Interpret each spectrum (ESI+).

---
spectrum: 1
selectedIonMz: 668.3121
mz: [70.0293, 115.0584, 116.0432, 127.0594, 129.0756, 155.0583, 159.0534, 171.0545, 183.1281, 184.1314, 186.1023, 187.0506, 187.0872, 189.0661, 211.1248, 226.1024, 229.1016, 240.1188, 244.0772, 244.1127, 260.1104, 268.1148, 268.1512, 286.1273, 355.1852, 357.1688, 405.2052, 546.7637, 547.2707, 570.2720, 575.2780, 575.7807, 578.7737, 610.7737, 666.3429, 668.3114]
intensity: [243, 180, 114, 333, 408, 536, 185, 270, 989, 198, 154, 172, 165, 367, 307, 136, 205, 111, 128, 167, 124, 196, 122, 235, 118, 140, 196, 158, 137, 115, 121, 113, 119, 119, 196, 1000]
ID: Small ions: 70.0293 C3H4NO+. Formula: undetermined. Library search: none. Retention time: 137 s.

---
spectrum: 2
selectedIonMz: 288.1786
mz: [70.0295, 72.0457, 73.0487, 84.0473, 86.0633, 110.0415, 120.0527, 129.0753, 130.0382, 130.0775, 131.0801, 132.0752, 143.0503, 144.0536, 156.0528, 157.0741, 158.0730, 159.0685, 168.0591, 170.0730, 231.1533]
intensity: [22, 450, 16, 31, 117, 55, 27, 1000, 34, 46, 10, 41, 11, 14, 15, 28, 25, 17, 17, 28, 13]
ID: Probably not a sample metabolite as such: magnesium adduct ion, MgC13H28O5+. Retention time: 138 s.

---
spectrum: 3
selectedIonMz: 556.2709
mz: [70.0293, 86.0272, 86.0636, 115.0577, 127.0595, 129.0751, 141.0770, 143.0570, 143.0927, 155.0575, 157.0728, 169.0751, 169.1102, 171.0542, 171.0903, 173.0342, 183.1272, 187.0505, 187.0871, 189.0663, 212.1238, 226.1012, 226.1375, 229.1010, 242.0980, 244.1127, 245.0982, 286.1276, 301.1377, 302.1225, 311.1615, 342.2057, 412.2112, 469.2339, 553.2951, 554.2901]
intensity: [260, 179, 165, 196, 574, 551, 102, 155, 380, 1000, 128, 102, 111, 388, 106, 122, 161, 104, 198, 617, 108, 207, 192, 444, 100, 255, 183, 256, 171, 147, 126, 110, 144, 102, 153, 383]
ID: Small ions: 143.0927 C5H11N4O+, 141.0770 C5H9N4O+, 70.0293 C3H4NO+. Formula: undetermined. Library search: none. Retention time: 138 s.

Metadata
Organism or sample type: Micrococcus sp.
Mass spectrometer: impact HD
Study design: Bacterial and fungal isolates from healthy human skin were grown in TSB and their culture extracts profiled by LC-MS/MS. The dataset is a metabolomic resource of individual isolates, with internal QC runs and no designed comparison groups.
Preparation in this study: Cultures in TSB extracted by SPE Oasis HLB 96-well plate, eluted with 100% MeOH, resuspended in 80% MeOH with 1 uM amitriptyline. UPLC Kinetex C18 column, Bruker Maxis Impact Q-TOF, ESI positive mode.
Material: culture extract of skin isolate
Medium: TSB
Extract: SPE HLB, 100% MeOH elution
Setting: human skin isolate
Data set: Human Skin Microbiome Isolates
Accession: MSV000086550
